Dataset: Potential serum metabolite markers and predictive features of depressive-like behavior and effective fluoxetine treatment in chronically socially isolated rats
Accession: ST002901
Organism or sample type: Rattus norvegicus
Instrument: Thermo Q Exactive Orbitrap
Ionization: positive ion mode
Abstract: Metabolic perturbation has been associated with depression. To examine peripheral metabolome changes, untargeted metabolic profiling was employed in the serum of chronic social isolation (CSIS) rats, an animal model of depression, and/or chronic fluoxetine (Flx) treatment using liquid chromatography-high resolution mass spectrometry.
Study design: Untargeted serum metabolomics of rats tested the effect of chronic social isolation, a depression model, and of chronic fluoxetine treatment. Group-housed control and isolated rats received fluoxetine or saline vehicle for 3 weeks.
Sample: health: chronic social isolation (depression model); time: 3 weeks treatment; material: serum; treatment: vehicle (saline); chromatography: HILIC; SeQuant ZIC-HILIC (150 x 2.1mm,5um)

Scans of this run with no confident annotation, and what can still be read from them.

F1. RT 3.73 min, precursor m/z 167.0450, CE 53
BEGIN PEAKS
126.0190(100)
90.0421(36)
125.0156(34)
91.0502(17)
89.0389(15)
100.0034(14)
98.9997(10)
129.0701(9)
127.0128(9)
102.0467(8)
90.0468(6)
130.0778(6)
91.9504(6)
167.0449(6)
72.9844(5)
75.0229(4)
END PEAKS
Ion formula C9H9ClN+; adduct and structure open. What was isolated is the M+1 isotope of that ion.

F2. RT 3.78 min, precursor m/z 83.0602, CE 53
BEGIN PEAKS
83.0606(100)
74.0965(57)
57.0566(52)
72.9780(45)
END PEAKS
Ion formula probably C4H7N2+.

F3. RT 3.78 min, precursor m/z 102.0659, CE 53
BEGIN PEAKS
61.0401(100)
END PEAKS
Ion formula C3H8N3O+; adduct and structure open. This scan alone may not settle the call.

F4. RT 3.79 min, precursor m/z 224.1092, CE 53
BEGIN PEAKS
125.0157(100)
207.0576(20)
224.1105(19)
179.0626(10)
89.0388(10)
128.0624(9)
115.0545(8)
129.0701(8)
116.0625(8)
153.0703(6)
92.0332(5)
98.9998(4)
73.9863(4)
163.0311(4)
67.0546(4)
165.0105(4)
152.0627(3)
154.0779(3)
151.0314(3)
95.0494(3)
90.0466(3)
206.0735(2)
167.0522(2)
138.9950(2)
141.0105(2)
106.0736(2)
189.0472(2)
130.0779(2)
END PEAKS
No confident formula. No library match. The spectrum may be mixed.

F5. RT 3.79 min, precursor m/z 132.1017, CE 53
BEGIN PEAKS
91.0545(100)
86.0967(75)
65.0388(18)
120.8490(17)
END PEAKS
Likely formula C6H13NO2 ([M+H]+, ion C6H14NO2+). Much of the strong signal is not assigned to this ion.

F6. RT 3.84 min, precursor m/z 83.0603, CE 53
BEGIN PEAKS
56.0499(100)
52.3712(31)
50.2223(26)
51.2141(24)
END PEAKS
Likely formula C4H6N2 ([M+H]+, ion C4H7N2+). This scan alone may not settle the call.
Candidates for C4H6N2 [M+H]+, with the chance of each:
- Fomepizole, Cc1cn[nH]c1 (34%)
- 4-methylimidazole, Cc1cnc[nH]1 (6%)
- none of these (60%)
Peak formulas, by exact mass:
- 56.0499 C3H6N+ loss of HCN

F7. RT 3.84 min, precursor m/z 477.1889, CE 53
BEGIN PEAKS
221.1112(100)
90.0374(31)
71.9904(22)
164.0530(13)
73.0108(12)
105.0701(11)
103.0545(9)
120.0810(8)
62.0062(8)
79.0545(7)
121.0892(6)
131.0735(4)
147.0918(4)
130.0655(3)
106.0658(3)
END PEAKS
Ranked ion formulas (unconfirmed): C20H33N2O9S+, score 0.75. Under C20H33N2O9S+: main product ions: 221.1112 C12H17N2S+, 164.0530 C9H10NS+, 120.0810 C8H10N+, 105.0701 C8H9+, 103.0545 C8H7+, 90.0374 C3H8NS+, 79.0545 C6H7+, 73.0108 C3H5S+, 71.9904 C2H2NS+, 62.0062 CH4NS+. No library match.

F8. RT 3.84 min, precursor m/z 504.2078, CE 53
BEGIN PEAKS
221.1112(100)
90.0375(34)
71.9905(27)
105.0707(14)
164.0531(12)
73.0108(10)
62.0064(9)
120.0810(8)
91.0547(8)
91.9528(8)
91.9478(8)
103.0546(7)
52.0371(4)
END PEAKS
No confident formula. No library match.

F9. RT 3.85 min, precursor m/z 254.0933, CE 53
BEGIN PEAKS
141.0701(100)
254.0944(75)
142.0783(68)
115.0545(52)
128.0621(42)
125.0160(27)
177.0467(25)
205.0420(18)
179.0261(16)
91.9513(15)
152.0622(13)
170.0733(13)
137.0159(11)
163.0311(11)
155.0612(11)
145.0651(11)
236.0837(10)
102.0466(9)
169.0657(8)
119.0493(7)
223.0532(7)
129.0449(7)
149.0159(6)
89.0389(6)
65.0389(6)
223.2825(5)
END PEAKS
Likely formula C13H16ClNO2 ([M+H]+, ion C13H17ClNO2+).
Candidates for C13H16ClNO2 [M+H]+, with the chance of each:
- 4-Hydroxyketamine, CNC1(c2ccccc2Cl)CC(O)CCC1=O (10%)
- Cyclohexanone, 2-(2-chlorophenyl)-6-hydroxy-2-(methylamino), CNC1(c2ccccc2Cl)CCCC(O)C1=O (10%)
- CNC1(c2ccccc2Cl)CCC(O)CC1=O (9%)
- none of these (71%)
Peak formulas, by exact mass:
- 65.0389 C5H5+ loss of C8H12ClNO2
- 89.0389 C7H5+ loss of C6H12ClNO2
- 115.0545 C9H7+ loss of C4H10ClNO2
- 119.0493 C8H7O+ loss of C5H10ClNO
- 125.0160 C7H6Cl+ loss of C6H11NO2
- 128.0621 C10H8+•
- 137.0159 C8H6Cl+ loss of C5H11NO2
- 141.0701 C11H9+ loss of C2H8ClNO2
- 142.0783 C11H10+•
- 145.0651 C10H9O+ loss of C3H8ClNO
- 149.0159 C9H6Cl+ loss of C4H11NO2
- 152.0622 C12H8+•
- 163.0311 C10H8Cl+ loss of C3H9NO2
- 170.0733 C9H13ClN+ loss of C4H4O2
- 177.0467 C11H10Cl+ loss of C2H7NO2
- 179.0261 C10H8ClO+ loss of C3H9NO
- 205.0420 C12H10ClO+ loss of CH7NO
- 223.0532 C12H12ClO2+ loss of CH5N
- 236.0837 C13H15ClNO+ loss of H2O
- 254.0944 precursor

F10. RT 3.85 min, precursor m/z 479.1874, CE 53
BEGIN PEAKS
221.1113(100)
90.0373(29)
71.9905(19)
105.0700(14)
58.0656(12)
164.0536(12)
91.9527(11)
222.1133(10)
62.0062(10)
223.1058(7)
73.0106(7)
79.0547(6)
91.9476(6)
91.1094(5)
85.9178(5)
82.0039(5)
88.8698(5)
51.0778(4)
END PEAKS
No confident formula. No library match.

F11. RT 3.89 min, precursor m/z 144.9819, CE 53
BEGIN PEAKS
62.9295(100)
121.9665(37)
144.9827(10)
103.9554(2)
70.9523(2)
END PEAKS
Likely inorganic or metal-containing ion.

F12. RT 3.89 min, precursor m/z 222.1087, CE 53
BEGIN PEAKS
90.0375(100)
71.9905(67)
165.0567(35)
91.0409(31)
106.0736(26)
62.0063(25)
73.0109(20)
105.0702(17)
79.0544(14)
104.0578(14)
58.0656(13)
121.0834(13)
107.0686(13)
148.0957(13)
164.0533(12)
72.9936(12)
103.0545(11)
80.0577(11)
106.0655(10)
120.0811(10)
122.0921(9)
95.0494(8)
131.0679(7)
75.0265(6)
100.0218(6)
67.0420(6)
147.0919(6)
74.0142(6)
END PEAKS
No confident formula. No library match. The spectrum may be mixed.

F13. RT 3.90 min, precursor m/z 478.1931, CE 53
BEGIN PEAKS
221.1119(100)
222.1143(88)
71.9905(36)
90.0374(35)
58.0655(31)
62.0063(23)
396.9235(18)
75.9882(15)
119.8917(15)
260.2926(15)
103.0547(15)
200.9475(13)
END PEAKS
No confident formula. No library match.

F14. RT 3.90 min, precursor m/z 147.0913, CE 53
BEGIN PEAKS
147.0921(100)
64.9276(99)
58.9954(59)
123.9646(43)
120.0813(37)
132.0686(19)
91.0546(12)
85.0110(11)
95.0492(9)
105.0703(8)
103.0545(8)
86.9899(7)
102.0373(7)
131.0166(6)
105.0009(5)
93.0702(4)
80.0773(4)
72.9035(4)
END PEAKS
Ion formula probably C9H11N2+. Much of the strong signal is not assigned to this ion.

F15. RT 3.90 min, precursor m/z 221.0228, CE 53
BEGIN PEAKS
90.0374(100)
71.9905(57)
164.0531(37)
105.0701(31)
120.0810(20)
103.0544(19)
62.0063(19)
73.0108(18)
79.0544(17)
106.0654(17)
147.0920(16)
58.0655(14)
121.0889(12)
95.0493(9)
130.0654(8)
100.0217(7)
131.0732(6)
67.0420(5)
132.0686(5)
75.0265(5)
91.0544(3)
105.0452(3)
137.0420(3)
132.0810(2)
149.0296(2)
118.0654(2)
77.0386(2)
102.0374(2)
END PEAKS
No confident formula. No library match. The spectrum may be mixed.

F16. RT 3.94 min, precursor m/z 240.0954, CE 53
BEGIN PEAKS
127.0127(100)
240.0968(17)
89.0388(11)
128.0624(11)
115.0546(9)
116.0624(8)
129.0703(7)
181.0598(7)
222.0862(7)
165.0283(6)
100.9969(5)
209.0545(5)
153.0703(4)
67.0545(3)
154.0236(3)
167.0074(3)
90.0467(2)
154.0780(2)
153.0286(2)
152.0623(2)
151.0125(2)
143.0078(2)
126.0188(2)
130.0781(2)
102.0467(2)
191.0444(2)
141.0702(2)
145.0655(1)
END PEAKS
Ion formula C13H17ClNO+; adduct and structure open. What was isolated is the M+2 isotope of that ion.

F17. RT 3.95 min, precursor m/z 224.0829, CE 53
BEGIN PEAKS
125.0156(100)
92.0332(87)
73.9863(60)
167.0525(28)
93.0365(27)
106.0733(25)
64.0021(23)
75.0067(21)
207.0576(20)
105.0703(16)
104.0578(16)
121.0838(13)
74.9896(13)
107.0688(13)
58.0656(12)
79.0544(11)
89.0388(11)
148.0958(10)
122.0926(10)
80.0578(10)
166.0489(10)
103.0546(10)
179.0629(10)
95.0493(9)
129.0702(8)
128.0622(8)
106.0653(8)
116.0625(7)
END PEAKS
Likely Norketamine, NC1(c2ccccc2Cl)CCCCC1=O (C12H14ClNO, [M+H]+). The spectrum may be mixed.

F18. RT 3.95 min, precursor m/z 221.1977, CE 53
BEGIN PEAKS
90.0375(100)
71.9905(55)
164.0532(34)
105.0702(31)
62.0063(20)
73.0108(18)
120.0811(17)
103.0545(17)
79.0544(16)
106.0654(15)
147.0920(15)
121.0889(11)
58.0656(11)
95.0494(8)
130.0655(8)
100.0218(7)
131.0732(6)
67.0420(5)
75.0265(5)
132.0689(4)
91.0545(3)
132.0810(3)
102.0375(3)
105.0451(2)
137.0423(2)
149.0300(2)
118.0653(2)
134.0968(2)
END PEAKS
No confident formula. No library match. The spectrum may be mixed.

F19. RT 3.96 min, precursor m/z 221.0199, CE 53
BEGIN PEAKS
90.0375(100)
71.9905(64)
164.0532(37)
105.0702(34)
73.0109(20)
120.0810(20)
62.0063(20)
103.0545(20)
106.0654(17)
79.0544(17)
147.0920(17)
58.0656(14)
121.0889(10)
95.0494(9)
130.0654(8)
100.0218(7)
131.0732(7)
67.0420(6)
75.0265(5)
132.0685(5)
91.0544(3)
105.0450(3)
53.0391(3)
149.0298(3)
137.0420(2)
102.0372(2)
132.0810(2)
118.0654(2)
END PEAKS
No confident formula. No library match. The spectrum may be mixed.
